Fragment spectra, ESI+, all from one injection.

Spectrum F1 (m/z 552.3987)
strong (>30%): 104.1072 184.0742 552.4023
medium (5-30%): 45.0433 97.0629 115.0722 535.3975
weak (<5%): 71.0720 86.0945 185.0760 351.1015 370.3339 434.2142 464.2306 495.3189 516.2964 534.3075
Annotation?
Lipid LPC 20:0 (C28H58NO7P, [M+H]+); chains and positions are not fixed. A better scan would help confirm this. Confidence 0.90. Retention time: 6.7 min.
Annotated peaks: 104.1072: C5H14NO+ | 552.4023: precursor

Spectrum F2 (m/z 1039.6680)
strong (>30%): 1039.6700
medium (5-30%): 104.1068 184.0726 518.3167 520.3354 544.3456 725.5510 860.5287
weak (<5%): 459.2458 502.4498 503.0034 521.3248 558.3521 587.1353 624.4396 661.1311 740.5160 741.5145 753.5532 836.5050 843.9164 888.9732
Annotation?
Likely the lipid LPC 18:2 (C26H50NO7P, [2M+H]+). Another ion of the same compound would help confirm this. Confidence 0.77. Retention time: 6.9 min.
Annotated peaks: 104.1068: C5H14NO+ | 184.0726: C5H15NO4P+ | 624.4396: C35H63NO6P+ | 836.5050: C38H80NO14P2+ | 1039.6700: precursor

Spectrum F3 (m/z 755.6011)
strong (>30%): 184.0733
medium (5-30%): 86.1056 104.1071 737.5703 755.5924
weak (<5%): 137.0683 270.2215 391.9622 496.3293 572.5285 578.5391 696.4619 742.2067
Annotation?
Likely formula C43H83N2O6P ([M+H]+, ion C43H84N2O6P+). Confidence 0.72. Retention time: 7.6 min.
Annotated peaks: 104.1071: C5H14NO+ | 184.0733: C5H15NO4P+

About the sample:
Species: Homo sapiens
MS platform: 6545 Q-TOF LC/MS
Study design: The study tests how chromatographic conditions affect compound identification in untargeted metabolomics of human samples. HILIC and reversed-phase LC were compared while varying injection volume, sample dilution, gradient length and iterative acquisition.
Dose: 10 uL injection
Dataset: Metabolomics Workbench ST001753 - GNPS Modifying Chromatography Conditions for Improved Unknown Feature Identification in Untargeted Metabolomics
Keywords: GNPS
